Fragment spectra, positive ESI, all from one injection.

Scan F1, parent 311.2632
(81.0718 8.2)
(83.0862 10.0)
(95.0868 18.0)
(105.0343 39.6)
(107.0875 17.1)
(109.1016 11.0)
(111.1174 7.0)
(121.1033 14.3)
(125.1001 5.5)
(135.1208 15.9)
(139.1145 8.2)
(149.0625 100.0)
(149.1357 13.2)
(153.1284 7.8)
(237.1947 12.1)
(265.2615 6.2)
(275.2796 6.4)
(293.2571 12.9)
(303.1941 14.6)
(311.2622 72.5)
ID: Low-mass fragments fit 111.1174 C8H15+, 107.0875 C8H11+, 95.0868 C7H11+, 83.0862 C6H11+, 81.0718 C6H9+. No formula scored well. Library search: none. tR 463 s.

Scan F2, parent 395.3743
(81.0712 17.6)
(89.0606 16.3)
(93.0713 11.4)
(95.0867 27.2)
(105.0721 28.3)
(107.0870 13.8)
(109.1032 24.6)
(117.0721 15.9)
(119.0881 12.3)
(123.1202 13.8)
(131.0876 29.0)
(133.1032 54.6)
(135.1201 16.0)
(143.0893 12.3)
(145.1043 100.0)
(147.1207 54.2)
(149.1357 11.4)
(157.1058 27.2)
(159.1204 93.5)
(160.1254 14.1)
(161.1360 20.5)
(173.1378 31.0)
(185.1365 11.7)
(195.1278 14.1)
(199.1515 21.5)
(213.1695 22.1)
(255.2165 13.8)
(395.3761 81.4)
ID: Low-mass fragments fit 107.0870 C8H11+, 95.0867 C7H11+, 93.0713 C7H9+, 89.0606 C4H9O2+, 81.0712 C6H9+. No formula scored well. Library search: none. tR 466 s.

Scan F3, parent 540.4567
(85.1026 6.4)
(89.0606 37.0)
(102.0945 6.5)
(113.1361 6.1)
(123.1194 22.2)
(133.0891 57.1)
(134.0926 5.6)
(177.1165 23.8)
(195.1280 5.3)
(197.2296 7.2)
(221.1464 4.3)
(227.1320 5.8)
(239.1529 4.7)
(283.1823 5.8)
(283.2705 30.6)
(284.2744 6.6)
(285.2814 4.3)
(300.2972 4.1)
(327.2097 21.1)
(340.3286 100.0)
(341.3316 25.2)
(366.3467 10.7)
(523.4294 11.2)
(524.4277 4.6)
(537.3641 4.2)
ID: Ion formula probably C32H62NO5+. This scan alone may not settle the call. tR 467 s.

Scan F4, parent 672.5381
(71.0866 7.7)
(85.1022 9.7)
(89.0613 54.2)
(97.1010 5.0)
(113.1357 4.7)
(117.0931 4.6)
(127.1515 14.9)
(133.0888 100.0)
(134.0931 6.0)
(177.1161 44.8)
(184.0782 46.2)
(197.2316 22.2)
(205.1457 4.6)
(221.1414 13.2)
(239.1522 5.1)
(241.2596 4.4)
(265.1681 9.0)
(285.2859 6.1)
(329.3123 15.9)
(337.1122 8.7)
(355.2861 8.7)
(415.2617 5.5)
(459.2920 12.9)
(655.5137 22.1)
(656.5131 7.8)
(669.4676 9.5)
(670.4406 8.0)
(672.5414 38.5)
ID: Precursor loses NH3 to 655.5137. Low-mass fragments fit 97.1010 C7H13+, 89.0613 C4H9O2+, 85.1022 C6H13+, 71.0866 C5H11+. No formula scored well. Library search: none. tR 470 s.

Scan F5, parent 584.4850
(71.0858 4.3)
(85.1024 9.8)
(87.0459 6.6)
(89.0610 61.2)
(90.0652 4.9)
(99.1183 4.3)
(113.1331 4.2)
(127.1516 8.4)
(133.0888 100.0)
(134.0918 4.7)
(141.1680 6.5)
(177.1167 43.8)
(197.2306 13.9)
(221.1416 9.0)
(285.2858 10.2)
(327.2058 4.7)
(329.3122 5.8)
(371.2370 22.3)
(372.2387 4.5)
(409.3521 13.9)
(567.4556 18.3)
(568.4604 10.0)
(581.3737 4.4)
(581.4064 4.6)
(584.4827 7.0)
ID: Precursor loses NH3 to 567.4556. Low-mass fragments fit 89.0610 C4H9O2+, 87.0459 C4H7O2+, 85.1024 C6H13+. No formula scored well. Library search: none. tR 471 s.

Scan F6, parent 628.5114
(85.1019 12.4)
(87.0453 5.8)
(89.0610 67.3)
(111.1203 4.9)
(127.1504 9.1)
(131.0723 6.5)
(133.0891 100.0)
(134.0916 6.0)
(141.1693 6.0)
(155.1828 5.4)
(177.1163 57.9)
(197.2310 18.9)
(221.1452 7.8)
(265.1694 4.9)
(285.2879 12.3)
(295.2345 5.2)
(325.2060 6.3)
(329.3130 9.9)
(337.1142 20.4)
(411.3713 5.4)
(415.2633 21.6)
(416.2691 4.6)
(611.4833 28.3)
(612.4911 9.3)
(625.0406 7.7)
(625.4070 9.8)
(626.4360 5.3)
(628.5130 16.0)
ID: Precursor loses NH3 to 611.4833. Low-mass fragments fit 89.0610 C4H9O2+, 87.0453 C4H7O2+, 85.1019 C6H13+. No formula scored well. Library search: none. tR 471 s.

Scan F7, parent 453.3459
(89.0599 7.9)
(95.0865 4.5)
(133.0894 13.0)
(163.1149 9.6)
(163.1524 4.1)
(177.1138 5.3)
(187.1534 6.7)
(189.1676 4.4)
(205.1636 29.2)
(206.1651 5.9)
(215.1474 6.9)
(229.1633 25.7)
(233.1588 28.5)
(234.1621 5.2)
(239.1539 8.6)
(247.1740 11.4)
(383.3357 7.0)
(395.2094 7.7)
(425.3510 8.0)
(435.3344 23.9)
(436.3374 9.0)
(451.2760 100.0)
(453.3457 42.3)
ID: Precursor loses H2O to 435.3344. Low-mass fragments fit 89.0599 C4H9O2+. No formula scored well. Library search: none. tR 472 s.

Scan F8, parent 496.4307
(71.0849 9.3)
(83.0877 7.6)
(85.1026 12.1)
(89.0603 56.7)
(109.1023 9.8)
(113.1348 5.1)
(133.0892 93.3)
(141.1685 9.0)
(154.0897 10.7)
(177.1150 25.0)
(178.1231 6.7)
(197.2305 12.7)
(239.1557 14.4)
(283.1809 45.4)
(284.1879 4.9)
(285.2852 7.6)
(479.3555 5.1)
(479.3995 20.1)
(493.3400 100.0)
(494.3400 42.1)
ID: Low-mass fragments fit 109.1023 C8H13+, 89.0603 C4H9O2+, 85.1026 C6H13+, 71.0849 C5H11+. No formula scored well. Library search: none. tR 473 s.

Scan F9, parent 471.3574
(95.0869 4.3) (C7H11+)
(97.0668 5.0)
(121.1026 4.9) (C9H13+)
(123.1180 5.1) (C9H15+)
(135.0827 4.1)
(135.1195 5.3)
(163.1531 5.1)
(229.1655 4.4)
(366.3006 7.2) (C22H40NO3+)
(367.2999 7.4)
(383.3387 36.7)
(384.3418 12.8)
(425.3495 37.9) (C28H45N2O+ (loss of CH2O2))
(426.3523 12.3)
(435.3359 4.6) (C29H43N2O+ (loss of 2 H2O))
(453.3462 100.0) (C29H45N2O2+ (loss of H2O))
(454.3467 34.8)
(455.3528 7.1)
(469.3190 5.4)
ID: Ion formula probably C29H47N2O3+. This scan alone may not settle the call. Confidence 0.85. tR 473 s.

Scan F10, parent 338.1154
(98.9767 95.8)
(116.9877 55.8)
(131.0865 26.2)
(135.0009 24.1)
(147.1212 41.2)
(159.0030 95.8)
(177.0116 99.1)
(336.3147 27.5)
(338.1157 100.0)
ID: Candidate ion formulas, none certain: C15H20N3O4S+ (score 0.12, explains 91%). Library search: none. tR 475 s.

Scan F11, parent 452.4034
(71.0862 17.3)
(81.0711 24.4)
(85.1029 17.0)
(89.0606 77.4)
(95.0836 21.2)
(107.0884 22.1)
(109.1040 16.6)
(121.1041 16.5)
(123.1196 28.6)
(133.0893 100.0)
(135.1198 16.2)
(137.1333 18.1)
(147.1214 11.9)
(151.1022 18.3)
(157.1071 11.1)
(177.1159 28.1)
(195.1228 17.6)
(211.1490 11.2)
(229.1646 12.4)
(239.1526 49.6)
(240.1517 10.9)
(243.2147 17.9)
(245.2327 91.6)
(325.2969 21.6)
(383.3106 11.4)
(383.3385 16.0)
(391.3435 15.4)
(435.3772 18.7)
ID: Precursor loses NH3 to 435.3772. Low-mass fragments fit 137.1333 C10H17+, 89.0606 C4H9O2+, 85.1029 C6H13+, 81.0711 C6H9+, 71.0862 C5H11+. No formula scored well. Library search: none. tR 475 s.

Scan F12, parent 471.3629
(97.1020 8.3) (C7H13+)
(107.0865 11.5) (C8H11+)
(109.1032 16.8) (C8H13+)
(121.1032 13.4) (C9H13+)
(125.0620 12.9)
(135.1167 8.8) (C10H15+)
(143.0756 8.7)
(145.1050 8.6)
(163.1543 12.1)
(171.1073 9.1)
(187.1567 9.8)
(189.1185 18.0)
(283.2484 8.7)
(367.3030 12.5) (C26H39O+)
(383.3406 35.0) (C26H43N2+ (loss of C3H4O3))
(384.3441 9.3)
(409.3204 18.5) (C27H41N2O+ (loss of C2H6O2))
(423.3395 12.4) (C28H43N2O+ (loss of CH4O2))
(425.3467 41.9)
(426.3535 13.7)
(435.3329 9.0) (C29H43N2O+ (loss of 2 H2O))
(451.3288 9.8)
(453.2903 8.7)
(453.3445 100.0) (C29H45N2O2+ (loss of H2O))
(454.3464 26.0)
(455.3546 16.1)
(469.2951 9.9)
(469.3470 37.4)
ID: Ion formula probably C29H47N2O3+. This scan alone may not settle the call. Confidence 0.88. tR 475 s.

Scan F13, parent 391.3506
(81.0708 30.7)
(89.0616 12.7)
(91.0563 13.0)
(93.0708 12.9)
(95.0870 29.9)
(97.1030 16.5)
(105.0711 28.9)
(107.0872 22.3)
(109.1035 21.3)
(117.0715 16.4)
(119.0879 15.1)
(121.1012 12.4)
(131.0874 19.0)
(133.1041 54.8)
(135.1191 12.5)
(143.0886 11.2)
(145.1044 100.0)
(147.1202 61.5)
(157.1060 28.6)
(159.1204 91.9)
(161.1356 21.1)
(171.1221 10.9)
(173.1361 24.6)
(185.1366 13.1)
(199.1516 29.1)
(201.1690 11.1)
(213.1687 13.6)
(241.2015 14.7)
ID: Low-mass fragments fit 107.0872 C8H11+, 97.1030 C7H13+, 95.0870 C7H11+, 93.0708 C7H9+, 89.0616 C4H9O2+, 81.0708 C6H9+. No formula scored well. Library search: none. tR 476 s.

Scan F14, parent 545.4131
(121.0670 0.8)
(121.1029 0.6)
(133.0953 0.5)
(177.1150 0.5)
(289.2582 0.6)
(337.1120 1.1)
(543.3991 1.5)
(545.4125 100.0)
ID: Ion formula probably C32H58NaO5+. This ion alone may not settle the call. tR 478 s.

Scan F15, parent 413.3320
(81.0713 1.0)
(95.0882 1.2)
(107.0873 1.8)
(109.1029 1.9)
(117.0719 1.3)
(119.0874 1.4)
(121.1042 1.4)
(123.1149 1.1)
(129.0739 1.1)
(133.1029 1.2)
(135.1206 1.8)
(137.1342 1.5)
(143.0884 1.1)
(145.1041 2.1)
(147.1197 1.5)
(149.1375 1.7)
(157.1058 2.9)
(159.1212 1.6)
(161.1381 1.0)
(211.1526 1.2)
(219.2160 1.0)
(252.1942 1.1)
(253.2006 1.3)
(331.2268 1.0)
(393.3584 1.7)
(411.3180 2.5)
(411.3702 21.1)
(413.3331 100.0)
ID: Low-mass fragments fit 137.1342 C10H17+, 109.1029 C8H13+, 107.0873 C8H11+. No formula scored well. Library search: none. tR 479 s.

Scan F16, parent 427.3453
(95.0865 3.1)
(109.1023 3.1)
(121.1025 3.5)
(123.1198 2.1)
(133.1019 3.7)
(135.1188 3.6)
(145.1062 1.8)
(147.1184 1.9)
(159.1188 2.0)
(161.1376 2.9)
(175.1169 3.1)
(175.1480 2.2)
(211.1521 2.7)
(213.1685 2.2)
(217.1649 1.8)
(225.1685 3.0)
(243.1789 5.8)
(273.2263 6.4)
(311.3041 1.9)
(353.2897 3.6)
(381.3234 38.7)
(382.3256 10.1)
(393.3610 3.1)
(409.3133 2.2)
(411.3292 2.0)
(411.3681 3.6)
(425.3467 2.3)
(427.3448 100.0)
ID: Low-mass fragments fit 135.1188 C10H15+, 121.1025 C9H13+, 109.1023 C8H13+, 95.0865 C7H11+. No formula scored well. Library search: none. tR 480 s.

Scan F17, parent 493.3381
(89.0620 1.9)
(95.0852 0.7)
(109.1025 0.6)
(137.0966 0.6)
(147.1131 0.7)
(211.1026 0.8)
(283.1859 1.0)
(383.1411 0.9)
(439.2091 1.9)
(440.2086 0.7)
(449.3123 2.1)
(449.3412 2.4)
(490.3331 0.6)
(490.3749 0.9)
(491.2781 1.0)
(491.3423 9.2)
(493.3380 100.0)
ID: Ion formula probably C29H46N2NaO3+. This ion alone may not settle the call. tR 483 s.

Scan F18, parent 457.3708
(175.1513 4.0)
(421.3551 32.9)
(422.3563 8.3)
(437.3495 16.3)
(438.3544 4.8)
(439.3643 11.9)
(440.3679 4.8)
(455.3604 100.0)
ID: Candidate ion formulas, none certain: C27H53O3S+ (score 0.15, explains 84%). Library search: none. tR 484 s.

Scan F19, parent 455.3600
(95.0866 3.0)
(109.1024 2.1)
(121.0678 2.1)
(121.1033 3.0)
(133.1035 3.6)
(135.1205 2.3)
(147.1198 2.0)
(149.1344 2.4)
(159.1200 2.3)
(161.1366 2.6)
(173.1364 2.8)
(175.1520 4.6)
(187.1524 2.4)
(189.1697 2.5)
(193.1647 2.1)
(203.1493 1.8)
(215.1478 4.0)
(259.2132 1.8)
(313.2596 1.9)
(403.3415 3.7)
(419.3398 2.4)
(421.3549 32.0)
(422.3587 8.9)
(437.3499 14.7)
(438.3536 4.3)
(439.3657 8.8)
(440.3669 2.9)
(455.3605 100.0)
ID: Precursor loses H2O to 437.3499. Low-mass fragments fit 149.1344 C11H17+, 109.1024 C8H13+, 95.0866 C7H11+. No formula scored well. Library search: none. tR 485 s.

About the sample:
Species: Homo sapiens
Instrument: maXis
Preparation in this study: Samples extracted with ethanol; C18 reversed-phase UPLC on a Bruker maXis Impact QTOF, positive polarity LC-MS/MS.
This injection: material: feces; method: C18 RP-UPLC maXis Impact positive mode; clinical group: healthy late preterm infant
